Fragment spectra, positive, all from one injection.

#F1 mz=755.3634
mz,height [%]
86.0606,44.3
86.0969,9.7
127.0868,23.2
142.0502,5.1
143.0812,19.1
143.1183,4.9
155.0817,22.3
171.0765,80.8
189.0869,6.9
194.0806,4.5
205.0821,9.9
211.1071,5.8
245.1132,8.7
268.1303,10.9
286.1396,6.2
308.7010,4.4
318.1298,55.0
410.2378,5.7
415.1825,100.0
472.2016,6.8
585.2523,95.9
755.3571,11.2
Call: Low-mass fragments fit 171.0765 C7H11N2O3+, 155.0817 C7H11N2O2+, 143.0812 C6H11N2O2+, 142.0502 C6H8NO3+, 127.0868 C6H11N2O+, 86.0969 C5H12N+, 86.0606 C4H8NO+. Retention 0.4 min.

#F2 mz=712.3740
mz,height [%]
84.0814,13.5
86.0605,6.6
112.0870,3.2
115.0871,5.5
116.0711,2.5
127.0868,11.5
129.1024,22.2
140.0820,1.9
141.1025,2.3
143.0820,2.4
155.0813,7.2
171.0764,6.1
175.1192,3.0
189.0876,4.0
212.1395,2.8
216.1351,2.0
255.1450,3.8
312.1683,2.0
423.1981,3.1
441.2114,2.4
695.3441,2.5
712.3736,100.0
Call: Low-mass fragments fit 171.0764 C7H11N2O3+, 141.1025 C7H13N2O+, 129.1024 C6H13N2O+, 127.0868 C6H11N2O+, 116.0711 C5H10NO2+, 115.0871 C5H11N2O+, 112.0870 C5H10N3+, 86.0605 C4H8NO+, 84.0814 C5H10N+. Candidate ion formulas, none certain: C28H54N7O14+ (score 0.09, explains 100%). Retention 0.7 min.

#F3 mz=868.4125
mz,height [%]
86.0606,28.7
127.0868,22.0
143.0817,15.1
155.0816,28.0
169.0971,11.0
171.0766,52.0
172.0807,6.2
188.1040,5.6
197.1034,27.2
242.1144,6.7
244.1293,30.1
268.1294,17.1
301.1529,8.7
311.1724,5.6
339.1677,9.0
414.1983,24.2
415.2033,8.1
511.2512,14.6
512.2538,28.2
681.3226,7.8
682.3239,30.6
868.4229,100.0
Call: Low-mass fragments fit 171.0766 C7H11N2O3+, 155.0816 C7H11N2O2+, 143.0817 C6H11N2O2+, 127.0868 C6H11N2O+, 86.0606 C4H8NO+. Retention 0.7 min.

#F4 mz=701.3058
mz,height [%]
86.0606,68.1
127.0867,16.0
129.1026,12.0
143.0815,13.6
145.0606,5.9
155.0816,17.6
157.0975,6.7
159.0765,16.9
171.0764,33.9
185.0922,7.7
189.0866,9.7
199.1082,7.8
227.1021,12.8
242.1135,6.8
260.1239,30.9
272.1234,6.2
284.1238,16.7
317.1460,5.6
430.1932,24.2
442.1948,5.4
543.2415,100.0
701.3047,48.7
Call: Low-mass fragments fit 171.0764 C7H11N2O3+, 159.0765 C6H11N2O3+, 157.0975 C7H13N2O2+, 155.0816 C7H11N2O2+, 145.0606 C5H9N2O3+, 143.0815 C6H11N2O2+, 129.1026 C6H13N2O+, 127.0867 C6H11N2O+, 86.0606 C4H8NO+. Retention 0.7 min.

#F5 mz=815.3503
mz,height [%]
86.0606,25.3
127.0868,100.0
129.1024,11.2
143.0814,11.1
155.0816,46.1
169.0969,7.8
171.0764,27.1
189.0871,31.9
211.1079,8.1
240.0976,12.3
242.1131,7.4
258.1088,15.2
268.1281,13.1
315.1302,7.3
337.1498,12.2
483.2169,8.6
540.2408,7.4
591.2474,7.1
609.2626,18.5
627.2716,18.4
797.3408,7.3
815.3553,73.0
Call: Low-mass fragments fit 171.0764 C7H11N2O3+, 155.0816 C7H11N2O2+, 143.0814 C6H11N2O2+, 129.1024 C6H13N2O+, 127.0868 C6H11N2O+, 86.0606 C4H8NO+. Retention 0.8 min.

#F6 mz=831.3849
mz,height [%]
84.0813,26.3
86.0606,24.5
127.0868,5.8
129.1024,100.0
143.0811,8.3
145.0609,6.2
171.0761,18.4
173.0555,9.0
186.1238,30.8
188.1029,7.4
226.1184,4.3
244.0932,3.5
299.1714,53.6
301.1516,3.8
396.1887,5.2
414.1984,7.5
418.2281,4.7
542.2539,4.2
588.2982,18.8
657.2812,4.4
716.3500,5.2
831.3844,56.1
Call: Low-mass fragments fit 173.0555 C6H9N2O4+, 171.0761 C7H11N2O3+, 145.0609 C5H9N2O3+, 143.0811 C6H11N2O2+, 129.1024 C6H13N2O+, 127.0868 C6H11N2O+, 86.0606 C4H8NO+, 84.0813 C5H10N+. Retention 0.9 min.

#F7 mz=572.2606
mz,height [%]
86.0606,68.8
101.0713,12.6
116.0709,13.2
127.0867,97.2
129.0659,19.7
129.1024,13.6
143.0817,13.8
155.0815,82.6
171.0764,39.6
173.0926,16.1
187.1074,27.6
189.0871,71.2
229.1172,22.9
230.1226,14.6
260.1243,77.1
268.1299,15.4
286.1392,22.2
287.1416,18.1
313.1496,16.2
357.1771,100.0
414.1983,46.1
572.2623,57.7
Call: Low-mass fragments fit 171.0764 C7H11N2O3+, 143.0817 C6H11N2O2+, 129.1024 C6H13N2O+, 129.0659 C5H9N2O2+, 127.0867 C6H11N2O+, 116.0709 C5H10NO2+, 101.0713 C4H9N2O+, 86.0606 C4H8NO+. Retention 0.9 min.

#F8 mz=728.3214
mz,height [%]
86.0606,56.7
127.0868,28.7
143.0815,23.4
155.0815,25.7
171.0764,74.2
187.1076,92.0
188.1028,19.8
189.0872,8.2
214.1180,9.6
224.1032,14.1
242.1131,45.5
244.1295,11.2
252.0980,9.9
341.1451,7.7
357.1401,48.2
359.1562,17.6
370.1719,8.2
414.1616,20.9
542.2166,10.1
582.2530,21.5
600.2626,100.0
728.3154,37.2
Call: Low-mass fragments fit 171.0764 C7H11N2O3+, 143.0815 C6H11N2O2+, 127.0868 C6H11N2O+, 86.0606 C4H8NO+. Retention 0.9 min.

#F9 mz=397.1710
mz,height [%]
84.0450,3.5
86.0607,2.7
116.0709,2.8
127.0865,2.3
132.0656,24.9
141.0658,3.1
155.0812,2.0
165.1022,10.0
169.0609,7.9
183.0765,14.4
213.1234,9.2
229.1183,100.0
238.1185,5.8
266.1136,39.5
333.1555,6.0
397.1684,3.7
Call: Low-mass fragments fit 169.0609 C7H9N2O3+, 132.0656 C5H10NO3+. Candidate ion formulas, none certain: C17H25N4O7+ (score 0.28, explains 95%). Retention 1.2 min.

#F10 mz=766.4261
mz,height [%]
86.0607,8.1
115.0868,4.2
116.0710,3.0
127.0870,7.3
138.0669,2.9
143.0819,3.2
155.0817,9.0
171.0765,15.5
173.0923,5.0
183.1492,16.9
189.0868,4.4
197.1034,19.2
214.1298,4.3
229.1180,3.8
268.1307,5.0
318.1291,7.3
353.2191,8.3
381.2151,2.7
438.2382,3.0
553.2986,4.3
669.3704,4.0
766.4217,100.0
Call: Low-mass fragments fit 173.0923 C7H13N2O3+, 171.0765 C7H11N2O3+, 155.0817 C7H11N2O2+, 127.0870 C6H11N2O+, 116.0710 C5H10NO2+, 115.0868 C5H11N2O+, 86.0607 C4H8NO+. Retention 1.2 min.

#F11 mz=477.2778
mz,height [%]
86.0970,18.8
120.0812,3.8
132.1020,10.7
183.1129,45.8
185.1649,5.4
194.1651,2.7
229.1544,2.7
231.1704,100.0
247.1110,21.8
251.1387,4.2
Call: Low-mass fragments fit 132.1020 C6H14NO2+, 86.0970 C5H12N+. Candidate ion formulas, none certain: C26H41N2O4S+ (score 0.40, explains 90%). Retention 1.2 min.

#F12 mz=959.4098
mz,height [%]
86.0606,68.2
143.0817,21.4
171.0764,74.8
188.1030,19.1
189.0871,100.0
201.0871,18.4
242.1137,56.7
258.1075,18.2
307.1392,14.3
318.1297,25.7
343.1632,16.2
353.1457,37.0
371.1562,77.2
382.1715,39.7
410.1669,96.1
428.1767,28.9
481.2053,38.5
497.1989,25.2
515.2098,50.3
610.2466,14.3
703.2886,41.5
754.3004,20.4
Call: Low-mass fragments fit 171.0764 C7H11N2O3+, 143.0817 C6H11N2O2+, 86.0606 C4H8NO+. Retention 1.3 min.

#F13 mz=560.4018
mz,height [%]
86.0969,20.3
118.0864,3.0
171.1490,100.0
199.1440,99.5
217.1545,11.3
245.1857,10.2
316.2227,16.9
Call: Low-mass fragments fit 86.0969 C5H12N+. Retention 1.5 min.

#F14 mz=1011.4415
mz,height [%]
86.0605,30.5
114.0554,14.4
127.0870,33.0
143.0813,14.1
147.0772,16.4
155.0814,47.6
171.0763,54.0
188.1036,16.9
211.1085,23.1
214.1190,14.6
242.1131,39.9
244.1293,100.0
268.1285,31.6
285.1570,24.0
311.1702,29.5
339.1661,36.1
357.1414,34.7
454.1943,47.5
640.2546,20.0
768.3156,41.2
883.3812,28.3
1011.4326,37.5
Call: Low-mass fragments fit 171.0763 C7H11N2O3+, 143.0813 C6H11N2O2+, 127.0870 C6H11N2O+, 114.0554 C5H8NO2+, 86.0605 C4H8NO+. Retention 1.6 min.

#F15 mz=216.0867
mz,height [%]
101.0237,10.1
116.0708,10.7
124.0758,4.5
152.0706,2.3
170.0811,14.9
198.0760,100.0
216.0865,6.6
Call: Likely Succinyl-L-proline, O=C(O)CCC(=O)N1CCCC1C(=O)O (C9H13NO5, [M+H]+). Confidence 0.75. Retention 1.6 min.
Possible structures for C9H13NO5 [M+H]+ (probability): Succinyl-L-proline, O=C(O)CCC(=O)N1CCCC1C(=O)O (75%); something else (25%)
Peak formulas, by exact mass: 101.0237 C4H5O3+; 116.0708 C5H10NO2+; 124.0758 C7H10NO+ (loss of C2H4O4); 170.0811 C8H12NO3+ (loss of CH2O2); 198.0760 C9H12NO4+ (loss of H2O); 216.0865 C9H14NO5+ (precursor)

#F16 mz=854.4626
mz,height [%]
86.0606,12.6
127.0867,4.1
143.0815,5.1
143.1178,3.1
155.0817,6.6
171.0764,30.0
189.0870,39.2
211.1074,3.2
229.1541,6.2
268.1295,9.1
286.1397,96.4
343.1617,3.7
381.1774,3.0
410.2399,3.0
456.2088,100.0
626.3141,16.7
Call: Low-mass fragments fit 171.0764 C7H11N2O3+, 155.0817 C7H11N2O2+, 143.0815 C6H11N2O2+, 86.0606 C4H8NO+. Retention 1.8 min.

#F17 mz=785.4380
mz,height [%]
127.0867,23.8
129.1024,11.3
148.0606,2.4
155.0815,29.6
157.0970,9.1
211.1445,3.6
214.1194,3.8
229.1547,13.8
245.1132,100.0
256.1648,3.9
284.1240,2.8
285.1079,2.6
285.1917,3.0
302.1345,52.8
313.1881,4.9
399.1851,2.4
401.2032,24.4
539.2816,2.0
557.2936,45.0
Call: Low-mass fragments fit 129.1024 C6H13N2O+, 127.0867 C6H11N2O+. Retention 1.8 min.

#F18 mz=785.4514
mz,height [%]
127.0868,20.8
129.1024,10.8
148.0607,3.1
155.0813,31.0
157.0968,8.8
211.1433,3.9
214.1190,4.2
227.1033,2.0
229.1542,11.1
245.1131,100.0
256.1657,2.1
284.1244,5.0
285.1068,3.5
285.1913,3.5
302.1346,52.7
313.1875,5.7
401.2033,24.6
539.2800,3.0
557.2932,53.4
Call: Low-mass fragments fit 129.1024 C6H13N2O+, 127.0868 C6H11N2O+. Retention 1.9 min.

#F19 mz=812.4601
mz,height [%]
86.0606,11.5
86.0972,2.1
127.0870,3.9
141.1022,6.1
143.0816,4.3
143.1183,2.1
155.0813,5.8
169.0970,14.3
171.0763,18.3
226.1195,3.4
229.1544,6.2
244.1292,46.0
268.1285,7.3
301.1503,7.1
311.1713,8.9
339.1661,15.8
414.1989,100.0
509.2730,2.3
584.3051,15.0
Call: Low-mass fragments fit 171.0763 C7H11N2O3+, 86.0606 C4H8NO+. Retention 1.9 min.

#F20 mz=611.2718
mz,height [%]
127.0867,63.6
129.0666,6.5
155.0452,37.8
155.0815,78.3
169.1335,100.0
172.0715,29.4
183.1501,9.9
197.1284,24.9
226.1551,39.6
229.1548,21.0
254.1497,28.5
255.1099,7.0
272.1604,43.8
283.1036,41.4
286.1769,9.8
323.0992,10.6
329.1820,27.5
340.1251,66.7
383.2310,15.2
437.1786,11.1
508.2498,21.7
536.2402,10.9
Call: Neutral losses: C2H5NO2 to 536.2402. Low-mass fragments fit 172.0715 C6H10N3O3+, 155.0452 C6H7N2O3+, 127.0867 C6H11N2O+. Retention 1.9 min.

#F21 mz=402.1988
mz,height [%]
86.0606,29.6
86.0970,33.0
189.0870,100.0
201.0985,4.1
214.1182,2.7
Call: Best ion formula, uncertain: C19H29N3NaO5+. This ion alone may not settle the call. Confidence 0.59. Retention 2.2 min.
Peak formulas, by exact mass: 86.0606 C4H8NO+; 86.0970 C5H12N+; 189.0870 C7H13N2O4+

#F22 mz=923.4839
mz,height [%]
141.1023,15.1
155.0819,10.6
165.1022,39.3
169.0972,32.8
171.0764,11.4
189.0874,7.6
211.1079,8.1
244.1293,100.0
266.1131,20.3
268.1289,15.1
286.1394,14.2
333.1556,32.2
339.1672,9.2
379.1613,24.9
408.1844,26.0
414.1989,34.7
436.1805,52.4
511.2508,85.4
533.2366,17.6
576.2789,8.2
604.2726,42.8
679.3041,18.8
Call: Low-mass fragments fit 171.0764 C7H11N2O3+, 141.1023 C7H13N2O+. Retention 2.3 min.

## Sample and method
Sample origin: Alteromonas
Mass spectrometer: Q Exactive
Sample: extract: PPL SPE, acidified to pH 2; method: native ESI with post-column iron addition; medium: iron-free medium; genotype: wild type
Project: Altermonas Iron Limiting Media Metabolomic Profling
